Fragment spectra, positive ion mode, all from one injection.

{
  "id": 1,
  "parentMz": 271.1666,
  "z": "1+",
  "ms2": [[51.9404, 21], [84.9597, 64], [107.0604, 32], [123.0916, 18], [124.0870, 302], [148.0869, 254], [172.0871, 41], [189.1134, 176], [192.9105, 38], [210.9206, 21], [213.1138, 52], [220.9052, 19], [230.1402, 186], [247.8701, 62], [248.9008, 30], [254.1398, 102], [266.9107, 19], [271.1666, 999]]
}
Reads as inorganic or metal-containing ion. This scan alone may not settle the call. RT 10.2 min.

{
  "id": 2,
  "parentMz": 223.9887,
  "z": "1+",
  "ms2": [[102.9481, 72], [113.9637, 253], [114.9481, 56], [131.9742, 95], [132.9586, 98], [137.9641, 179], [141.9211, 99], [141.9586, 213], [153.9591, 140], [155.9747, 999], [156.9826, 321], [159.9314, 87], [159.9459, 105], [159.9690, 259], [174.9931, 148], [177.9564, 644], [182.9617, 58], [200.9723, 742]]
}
Reads as inorganic or metal-containing ion. RT 10.2 min.

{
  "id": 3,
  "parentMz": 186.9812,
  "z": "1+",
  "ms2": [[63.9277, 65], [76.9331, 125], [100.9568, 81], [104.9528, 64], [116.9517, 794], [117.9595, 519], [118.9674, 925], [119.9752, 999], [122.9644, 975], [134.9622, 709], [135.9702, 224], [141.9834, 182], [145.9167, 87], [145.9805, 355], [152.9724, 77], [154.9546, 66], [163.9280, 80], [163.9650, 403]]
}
Reads as inorganic or metal-containing ion. RT 10.3 min.

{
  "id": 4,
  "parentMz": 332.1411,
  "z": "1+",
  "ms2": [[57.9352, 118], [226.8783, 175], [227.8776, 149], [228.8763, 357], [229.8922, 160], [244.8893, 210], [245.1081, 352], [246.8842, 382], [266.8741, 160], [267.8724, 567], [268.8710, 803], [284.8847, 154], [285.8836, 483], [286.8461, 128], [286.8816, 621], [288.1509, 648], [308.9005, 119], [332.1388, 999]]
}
Likely formula C17H18FN3O3 ([M+H]+, ion C17H19FN3O3+). Some main peaks are unassigned, so the spectrum may be mixed. RT 10.3 min.

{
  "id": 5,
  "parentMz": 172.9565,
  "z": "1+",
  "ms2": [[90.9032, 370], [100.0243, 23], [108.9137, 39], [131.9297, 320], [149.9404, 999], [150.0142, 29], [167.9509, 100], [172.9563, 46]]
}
Reads as inorganic or metal-containing ion. RT 10.3 min.

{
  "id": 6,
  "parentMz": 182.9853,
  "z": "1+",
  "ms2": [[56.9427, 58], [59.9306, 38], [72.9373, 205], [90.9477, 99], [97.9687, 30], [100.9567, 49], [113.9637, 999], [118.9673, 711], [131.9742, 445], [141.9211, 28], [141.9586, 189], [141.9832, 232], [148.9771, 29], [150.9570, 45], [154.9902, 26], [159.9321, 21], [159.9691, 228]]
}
Reads as inorganic or metal-containing ion. RT 10.3 min.

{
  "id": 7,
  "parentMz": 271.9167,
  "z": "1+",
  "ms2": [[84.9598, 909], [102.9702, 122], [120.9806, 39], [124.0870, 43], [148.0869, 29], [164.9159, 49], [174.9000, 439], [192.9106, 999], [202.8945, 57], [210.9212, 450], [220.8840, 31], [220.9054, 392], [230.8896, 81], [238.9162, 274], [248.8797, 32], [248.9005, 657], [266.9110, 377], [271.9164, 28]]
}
Reads as inorganic or metal-containing ion. RT 10.3 min.

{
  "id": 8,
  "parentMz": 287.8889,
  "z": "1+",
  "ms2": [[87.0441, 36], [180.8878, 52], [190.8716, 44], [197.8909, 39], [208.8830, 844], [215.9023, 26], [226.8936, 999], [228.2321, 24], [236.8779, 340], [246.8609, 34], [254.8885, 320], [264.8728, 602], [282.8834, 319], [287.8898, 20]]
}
Reads as inorganic or metal-containing ion. RT 10.3 min.

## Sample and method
Instrument: Q Exactive
Material: drug tablet or capsule
Method: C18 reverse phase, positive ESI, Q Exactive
Treatment: Ciprofloxacin
Drug class: quinolone
Extract: methanol-water (1:1)
Project: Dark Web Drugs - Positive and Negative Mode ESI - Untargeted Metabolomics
